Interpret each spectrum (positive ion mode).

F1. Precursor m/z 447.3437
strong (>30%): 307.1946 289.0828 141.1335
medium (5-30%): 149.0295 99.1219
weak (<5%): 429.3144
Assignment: Tentative composition C28H47O4+. Some main peaks are unassigned, so the spectrum may be mixed. Retention 56.6 min.

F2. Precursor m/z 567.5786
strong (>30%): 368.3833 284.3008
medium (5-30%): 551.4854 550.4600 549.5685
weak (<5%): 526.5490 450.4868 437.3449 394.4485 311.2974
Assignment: Tentative composition C36H75N2O2+. This scan alone may not settle the call. Some main peaks are unassigned, so the spectrum may be mixed. Retention 28.8 min.

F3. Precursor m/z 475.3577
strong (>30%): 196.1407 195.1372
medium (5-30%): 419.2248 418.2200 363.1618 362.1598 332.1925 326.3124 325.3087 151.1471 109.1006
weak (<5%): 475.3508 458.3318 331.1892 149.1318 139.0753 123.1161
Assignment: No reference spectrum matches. No confident formula. Small ions: 151.1471 C11H19+, 109.1006 C8H13+. Retention 30.1 min.

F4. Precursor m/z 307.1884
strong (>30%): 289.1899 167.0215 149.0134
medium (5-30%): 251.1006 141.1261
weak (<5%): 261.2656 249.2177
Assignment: Composition C18H27O4+; not identified further. This scan alone may not settle the call. Some main peaks are unassigned, so the spectrum may be mixed. Retention 47.4 min.

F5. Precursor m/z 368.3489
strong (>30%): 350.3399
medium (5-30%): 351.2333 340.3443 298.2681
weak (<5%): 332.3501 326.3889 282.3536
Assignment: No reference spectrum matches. Ranked ion formulas (unconfirmed): C23H46NO2+ (28% of fragment height). If right, neutral C23H45NO2, [M+H]+. Neutral losses: H2O to 350.3399. Retention 34.7 min.

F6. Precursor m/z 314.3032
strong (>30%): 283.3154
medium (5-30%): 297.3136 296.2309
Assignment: Composition C19H40NO2+; not identified further. Some main peaks are unassigned, so the spectrum may be mixed. Retention 30.9 min.

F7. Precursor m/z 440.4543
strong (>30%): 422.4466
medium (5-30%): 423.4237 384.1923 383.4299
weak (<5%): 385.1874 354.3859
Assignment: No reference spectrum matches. Ranked ion formulas (unconfirmed): C27H58N3O+ (36% of fragment height). Retention 55.3 min.

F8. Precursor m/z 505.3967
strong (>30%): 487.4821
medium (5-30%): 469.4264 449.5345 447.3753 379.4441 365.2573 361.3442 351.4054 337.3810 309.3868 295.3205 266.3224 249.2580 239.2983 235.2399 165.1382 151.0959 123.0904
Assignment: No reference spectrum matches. No confident formula. Small ions: 165.1382 C10H17N2+, 151.0959 C6H15O4+, 123.0904 C7H11N2+. Retention 58.6 min.

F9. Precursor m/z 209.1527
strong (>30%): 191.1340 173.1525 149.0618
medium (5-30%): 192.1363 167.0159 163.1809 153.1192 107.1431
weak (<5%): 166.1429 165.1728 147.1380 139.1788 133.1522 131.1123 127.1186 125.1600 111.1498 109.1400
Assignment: Composition C13H21O2+; not identified further. This scan alone may not settle the call. Some main peaks are unassigned, so the spectrum may be mixed. Retention 27.1 min.

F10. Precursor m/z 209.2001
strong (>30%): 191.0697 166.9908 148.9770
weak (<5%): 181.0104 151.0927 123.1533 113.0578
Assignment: Composition C13H25N2+; not identified further. This scan alone may not settle the call. Some main peaks are unassigned, so the spectrum may be mixed. Retention 35.4 min.

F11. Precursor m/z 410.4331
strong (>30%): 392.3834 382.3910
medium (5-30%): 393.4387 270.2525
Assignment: Tentative composition C27H56NO+. This scan alone may not settle the call. Retention 55.1 min.

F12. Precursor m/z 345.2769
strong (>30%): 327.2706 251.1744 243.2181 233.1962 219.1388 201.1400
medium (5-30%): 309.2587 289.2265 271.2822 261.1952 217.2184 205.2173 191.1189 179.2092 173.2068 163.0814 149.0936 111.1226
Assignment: Composition C23H37O2+; not identified further. This scan alone may not settle the call. Retention 31.5 min.

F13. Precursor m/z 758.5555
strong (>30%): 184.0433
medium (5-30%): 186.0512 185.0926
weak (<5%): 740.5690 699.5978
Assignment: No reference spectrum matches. Ranked ion formulas (unconfirmed): C42H82NO6P2+ (72% of fragment height). Retention 50.0 min.

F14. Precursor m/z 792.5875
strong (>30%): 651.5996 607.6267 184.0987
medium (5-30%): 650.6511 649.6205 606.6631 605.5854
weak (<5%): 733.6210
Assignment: Tentative composition C46H83NO7P+. This scan alone may not settle the call. Retention 53.8 min.

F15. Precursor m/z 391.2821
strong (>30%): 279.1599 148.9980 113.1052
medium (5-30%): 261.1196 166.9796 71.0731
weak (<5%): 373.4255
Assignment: Tentative composition C24H39O4+. This scan alone may not settle the call. Some main peaks are unassigned, so the spectrum may be mixed. Retention 33.9 min.

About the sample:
Organism: Homo sapiens
Instrument: LTQ Orbitrap Velos
Time: 12 h
Treatment: icMERS-CoV infection
Material: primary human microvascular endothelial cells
Extract: MPLEx chloroform phase (lipids)
Method: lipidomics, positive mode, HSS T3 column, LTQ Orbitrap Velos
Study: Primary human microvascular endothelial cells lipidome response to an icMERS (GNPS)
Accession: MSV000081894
